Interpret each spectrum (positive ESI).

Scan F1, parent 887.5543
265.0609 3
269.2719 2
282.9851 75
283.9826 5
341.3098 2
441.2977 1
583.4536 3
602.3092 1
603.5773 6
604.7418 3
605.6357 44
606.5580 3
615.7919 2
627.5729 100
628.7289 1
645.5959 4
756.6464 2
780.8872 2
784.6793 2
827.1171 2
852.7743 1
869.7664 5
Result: Best ion formula, uncertain: C47H84O13P+. This scan alone may not settle the call. RT = 89.3 min

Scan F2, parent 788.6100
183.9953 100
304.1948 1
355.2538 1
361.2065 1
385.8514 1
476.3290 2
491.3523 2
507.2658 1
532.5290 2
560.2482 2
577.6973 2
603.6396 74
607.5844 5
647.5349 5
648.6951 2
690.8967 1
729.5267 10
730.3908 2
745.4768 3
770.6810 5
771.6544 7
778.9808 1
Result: Best ion formula, uncertain: C44H87NO8P+. This scan alone may not settle the call. RT = 89.7 min

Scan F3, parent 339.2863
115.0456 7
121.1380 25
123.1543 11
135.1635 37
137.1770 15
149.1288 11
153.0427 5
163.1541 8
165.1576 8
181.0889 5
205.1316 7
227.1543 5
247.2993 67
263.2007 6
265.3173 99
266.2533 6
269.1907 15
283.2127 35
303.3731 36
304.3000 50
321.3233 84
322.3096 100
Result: The ion is C21H39O3+. This scan alone may not settle the call. Much of the strong signal is not assigned to this ion. RT = 89.2 min

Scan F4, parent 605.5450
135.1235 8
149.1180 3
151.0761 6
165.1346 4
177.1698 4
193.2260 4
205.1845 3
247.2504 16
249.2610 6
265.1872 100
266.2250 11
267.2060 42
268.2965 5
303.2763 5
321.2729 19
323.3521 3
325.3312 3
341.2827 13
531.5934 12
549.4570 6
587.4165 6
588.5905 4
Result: The ion is C39H73O4+. This scan alone may not settle the call. RT = 89.7 min

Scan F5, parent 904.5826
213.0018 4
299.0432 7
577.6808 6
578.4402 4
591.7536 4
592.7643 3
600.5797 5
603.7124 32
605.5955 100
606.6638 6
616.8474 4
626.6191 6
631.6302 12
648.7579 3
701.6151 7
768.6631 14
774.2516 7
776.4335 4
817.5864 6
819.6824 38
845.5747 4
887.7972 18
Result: Tentatively the lipid PI 38:4 (C47H83O13P, [M+NH4]+). RT = 89.5 min

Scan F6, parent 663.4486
105.1420 2
106.0337 2
111.9496 2
160.9180 4
224.2495 2
232.0116 3
268.0425 3
321.7355 3
328.8109 2
365.8175 3
439.1994 18 C26H32O4P+
495.2614 100 C30H40O4P+
551.3237 55 C34H48O4P+
607.3871 14 C38H56O4P+
Result: [M+H]+ of C42H63O4P; probably Tris(2,4-di-tert-butylphenyl)phosphate, CC(C)(C)c1ccc(OP(=O)(Oc2ccc(C(C)(C)C)cc2C(C)(C)C)Oc2ccc(C(C)(C)C)cc2C(C)(C)C)c(C(C)(C)C)c1 or a near isomer. Class: Organic phosphoric acids and derivatives. RT = 90.0 min.
Candidates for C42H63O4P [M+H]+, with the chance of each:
0.43 Tris(2,4-di-tert-butylphenyl)phosphate, CC(C)(C)c1ccc(OP(=O)(Oc2ccc(C(C)(C)C)cc2C(C)(C)C)Oc2ccc(C(C)(C)C)cc2C(C)(C)C)c(C(C)(C)C)c1
0.04 tris(3,5-ditert-butylphenyl) phosphate, CC(C)(C)c1cc(OP(=O)(Oc2cc(C(C)(C)C)cc(C(C)(C)C)c2)Oc2cc(C(C)(C)C)cc(C(C)(C)C)c2)cc(C(C)(C)C)c1
0.53 not listed

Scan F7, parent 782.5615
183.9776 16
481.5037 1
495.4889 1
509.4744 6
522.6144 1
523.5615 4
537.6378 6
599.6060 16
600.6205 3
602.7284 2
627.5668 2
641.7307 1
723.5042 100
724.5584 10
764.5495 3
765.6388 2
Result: Best ion formula, uncertain: C44H81NO8P+. Much of the strong signal is not assigned to this ion. RT = 89.6 min

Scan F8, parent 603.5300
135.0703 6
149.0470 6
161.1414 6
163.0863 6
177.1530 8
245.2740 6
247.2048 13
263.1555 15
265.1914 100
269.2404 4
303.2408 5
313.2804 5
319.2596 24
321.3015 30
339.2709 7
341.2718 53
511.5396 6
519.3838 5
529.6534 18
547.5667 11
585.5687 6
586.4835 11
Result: Best ion formula, uncertain: C39H71O4+. RT = 89.7 min

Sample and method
Sample origin: Homo sapiens
Instrument: LTQ Orbitrap Velos
Preparation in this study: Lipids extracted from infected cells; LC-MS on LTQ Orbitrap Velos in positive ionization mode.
Time: 0 h post-infection
Method: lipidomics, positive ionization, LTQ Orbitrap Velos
Strain: 2B4
Material: cells
Dose: MOI 5
Treatment: mock infection
Study: Lipidomics charactarization of SARS infected 2B4 cells positive ionization
Tags: proteomics
MassIVE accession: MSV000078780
